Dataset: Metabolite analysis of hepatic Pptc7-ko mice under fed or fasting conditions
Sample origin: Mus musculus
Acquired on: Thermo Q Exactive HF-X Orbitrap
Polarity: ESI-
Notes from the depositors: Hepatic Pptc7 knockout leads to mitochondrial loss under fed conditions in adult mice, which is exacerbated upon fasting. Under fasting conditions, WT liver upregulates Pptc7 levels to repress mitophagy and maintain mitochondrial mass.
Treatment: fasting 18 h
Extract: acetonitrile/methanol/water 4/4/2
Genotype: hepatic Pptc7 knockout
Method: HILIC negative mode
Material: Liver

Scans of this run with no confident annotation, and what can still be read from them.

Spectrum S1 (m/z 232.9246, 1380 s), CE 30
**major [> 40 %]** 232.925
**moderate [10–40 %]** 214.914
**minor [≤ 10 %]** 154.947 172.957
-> Likely inorganic or metal-containing ion. Confidence 0.80.

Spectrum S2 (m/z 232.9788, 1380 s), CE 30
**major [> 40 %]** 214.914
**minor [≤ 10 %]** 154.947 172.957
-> Likely inorganic or metal-containing ion. Confidence 0.80. The spectrum may be mixed.

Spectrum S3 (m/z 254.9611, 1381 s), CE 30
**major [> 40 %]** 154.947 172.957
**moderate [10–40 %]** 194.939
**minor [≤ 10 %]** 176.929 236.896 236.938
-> Likely inorganic or metal-containing ion. Confidence 0.80. The spectrum may be mixed.

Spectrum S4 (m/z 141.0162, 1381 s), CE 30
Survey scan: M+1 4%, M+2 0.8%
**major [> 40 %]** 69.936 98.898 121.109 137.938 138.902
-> Likely inorganic or metal-containing ion. Confidence 0.65.
